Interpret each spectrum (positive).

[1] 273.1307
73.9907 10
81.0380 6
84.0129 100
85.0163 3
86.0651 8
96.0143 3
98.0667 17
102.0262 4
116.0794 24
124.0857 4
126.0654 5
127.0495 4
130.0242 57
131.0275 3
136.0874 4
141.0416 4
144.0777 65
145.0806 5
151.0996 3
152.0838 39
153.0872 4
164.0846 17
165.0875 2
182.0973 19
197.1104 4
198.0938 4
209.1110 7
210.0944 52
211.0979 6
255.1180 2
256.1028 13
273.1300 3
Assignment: Precursor loses NH3 to 256.1028. Small ions: 126.0654 C5H8N3O+. No formula scored well. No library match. tR 0.6 min.

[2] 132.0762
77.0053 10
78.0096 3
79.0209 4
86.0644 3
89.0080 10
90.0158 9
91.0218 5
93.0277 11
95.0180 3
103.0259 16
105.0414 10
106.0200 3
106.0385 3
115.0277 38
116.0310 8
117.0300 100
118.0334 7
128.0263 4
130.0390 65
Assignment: Likely magnesium adduct ion: MgC6H13Na+. (p = 0.55). tR 0.9 min.

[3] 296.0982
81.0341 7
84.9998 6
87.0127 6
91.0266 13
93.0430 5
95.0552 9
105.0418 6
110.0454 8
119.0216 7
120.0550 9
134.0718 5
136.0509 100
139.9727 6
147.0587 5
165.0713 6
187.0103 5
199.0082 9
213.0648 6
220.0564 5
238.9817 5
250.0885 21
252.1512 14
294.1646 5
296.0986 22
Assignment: Small ions: 120.0550 C6H6N3+, 81.0341 C5H5O+. No formula scored well. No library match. tR 1.9 min.

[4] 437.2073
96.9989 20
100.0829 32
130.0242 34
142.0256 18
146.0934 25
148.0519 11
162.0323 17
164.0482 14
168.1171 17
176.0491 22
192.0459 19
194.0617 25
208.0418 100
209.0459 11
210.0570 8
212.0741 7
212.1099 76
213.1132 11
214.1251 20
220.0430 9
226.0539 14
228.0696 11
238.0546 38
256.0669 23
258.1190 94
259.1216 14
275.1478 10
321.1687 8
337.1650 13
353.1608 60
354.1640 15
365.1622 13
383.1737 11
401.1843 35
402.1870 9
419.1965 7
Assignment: Precursor loses 2 H2O to 401.1843, 3 H2O to 383.1737. Tentative formulas, best first: C17H33N4O7S+, score 0.22. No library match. tR 2.5 min.

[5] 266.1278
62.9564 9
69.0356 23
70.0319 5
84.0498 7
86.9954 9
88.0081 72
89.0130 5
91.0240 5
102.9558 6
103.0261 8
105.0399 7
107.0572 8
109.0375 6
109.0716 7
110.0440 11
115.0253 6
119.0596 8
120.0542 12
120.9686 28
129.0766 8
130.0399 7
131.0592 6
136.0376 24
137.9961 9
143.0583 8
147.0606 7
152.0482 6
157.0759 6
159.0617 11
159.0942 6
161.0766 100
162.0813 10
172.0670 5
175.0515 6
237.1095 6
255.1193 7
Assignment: Small ions: 157.0759 C10H9N2+, 130.0399 C7H4N3+, 119.0596 C7H7N2+. No formula scored well. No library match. tR 2.6 min.

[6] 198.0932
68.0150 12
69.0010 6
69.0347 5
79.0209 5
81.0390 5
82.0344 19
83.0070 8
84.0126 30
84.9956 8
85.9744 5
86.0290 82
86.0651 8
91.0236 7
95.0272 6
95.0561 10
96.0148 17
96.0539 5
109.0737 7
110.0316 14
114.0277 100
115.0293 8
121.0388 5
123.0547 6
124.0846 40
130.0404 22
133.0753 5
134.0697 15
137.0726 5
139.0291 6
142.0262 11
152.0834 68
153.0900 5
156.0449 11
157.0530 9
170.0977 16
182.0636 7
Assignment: Precursor loses CO to 170.0977, C3H6 to 156.0449. No formula scored well. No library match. tR 2.7 min.

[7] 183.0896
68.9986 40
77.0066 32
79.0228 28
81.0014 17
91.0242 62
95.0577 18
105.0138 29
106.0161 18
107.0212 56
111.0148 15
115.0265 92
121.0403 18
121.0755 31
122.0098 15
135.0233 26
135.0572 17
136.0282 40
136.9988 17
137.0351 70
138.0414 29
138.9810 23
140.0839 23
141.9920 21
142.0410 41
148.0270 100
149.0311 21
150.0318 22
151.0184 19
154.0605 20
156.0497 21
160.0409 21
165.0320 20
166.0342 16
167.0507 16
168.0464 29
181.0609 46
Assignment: Precursor loses HNCO to 140.0839, C5H8 to 115.0265. Small ions: 121.0755 C7H9N2+. No formula scored well. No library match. tR 2.7 min.

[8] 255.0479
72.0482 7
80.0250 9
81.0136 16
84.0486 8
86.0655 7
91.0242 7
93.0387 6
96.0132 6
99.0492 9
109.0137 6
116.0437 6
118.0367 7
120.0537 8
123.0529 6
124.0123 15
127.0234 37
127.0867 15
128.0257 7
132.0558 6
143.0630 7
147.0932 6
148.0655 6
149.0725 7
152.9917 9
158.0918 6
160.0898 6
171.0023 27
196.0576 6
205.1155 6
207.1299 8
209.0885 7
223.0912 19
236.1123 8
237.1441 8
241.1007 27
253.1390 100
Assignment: No formula scored well. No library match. tR 2.8 min.

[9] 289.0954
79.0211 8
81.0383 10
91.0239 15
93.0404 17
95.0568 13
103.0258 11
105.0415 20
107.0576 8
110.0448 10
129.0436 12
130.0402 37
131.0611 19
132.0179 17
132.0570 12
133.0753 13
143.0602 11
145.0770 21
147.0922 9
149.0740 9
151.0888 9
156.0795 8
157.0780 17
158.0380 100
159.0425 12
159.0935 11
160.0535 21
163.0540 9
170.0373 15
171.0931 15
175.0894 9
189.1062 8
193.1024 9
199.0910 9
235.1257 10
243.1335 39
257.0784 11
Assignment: Small ions: 143.0602 C9H7N2+, 133.0753 C8H9N2+. No formula scored well. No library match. tR 3.0 min.

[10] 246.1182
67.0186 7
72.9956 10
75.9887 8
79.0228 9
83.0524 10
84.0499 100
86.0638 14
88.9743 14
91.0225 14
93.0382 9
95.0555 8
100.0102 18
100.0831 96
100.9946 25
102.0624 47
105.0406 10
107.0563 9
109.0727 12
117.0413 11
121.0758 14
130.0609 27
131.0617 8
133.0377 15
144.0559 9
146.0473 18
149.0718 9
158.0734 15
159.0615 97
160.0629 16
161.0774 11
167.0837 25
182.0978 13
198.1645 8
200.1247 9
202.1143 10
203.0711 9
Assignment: Small ions: 67.0186 C4H3O+. No formula scored well. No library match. tR 3.0 min.

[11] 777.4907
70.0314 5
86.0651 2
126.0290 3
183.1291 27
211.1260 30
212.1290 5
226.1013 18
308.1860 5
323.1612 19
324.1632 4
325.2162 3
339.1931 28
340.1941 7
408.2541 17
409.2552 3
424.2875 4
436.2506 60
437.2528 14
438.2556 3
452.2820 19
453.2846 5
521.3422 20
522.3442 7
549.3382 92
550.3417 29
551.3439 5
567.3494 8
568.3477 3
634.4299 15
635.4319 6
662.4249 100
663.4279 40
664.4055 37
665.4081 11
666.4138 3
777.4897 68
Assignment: Best ion formula, uncertain: C41H66N6NaO7+. (p = 0.53). tR 3.1 min.
Peak formulas, by exact mass: 777.4897 precursor; 408.2541 C26H34NO3+

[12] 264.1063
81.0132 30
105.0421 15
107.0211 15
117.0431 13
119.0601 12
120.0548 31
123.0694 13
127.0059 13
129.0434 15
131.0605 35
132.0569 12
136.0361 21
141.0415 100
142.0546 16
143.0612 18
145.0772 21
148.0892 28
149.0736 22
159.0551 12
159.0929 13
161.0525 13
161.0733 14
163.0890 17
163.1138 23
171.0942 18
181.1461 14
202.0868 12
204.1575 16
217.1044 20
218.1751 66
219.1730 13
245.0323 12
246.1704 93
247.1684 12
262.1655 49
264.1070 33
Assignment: Small ions: 120.0548 C6H6N3+. No formula scored well. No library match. tR 3.2 min.

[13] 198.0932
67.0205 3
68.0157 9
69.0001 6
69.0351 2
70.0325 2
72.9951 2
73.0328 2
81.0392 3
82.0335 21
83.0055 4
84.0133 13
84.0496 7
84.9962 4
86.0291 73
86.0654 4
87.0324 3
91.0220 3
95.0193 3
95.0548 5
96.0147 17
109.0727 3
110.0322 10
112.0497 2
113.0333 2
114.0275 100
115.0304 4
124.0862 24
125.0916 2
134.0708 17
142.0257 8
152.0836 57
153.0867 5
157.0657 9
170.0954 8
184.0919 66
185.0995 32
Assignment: Small ions: 124.0862 C6H10N3+. No formula scored well. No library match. tR 3.2 min.

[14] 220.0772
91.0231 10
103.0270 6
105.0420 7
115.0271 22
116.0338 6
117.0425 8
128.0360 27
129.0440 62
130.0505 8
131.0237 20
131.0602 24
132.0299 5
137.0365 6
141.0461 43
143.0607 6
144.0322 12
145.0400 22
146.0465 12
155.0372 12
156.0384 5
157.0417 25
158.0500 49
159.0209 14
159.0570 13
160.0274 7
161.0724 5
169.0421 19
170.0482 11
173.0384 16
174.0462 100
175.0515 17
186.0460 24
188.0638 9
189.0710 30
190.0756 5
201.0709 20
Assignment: Small ions: 143.0607 C9H7N2+, 130.0505 C5H8NO3+. No formula scored well. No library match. tR 3.3 min.

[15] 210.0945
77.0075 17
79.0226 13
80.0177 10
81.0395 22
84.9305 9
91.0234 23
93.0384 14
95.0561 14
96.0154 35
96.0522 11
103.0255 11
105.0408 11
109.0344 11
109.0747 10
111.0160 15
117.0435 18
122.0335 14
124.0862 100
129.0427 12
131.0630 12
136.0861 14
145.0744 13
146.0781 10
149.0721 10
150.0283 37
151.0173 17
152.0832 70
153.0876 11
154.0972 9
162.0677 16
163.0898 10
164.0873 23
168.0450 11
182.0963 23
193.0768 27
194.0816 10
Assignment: Precursor loses CH2O2 to 164.0873. Small ions: 136.0861 C7H10N3+. No formula scored well. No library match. tR 3.3 min.

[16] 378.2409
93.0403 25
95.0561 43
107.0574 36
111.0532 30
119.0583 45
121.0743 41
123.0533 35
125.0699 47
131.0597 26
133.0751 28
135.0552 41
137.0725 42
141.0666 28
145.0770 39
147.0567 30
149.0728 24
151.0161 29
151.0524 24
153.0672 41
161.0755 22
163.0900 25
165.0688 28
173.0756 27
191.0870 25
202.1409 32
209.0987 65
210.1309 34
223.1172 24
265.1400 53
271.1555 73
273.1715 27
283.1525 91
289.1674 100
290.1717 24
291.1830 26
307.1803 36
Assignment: Small ions: 131.0597 C8H7N2+. No formula scored well. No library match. tR 3.3 min.

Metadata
Sample origin: Amanita constricta
Instrument: impact HD
Material: mushroom fruiting body tissue
Extract: methanol
Setting: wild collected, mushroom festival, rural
Project: Mount Pisgah Mushrooms 2019 Samples
Keywords: Mushrooms, Mount Pisgah
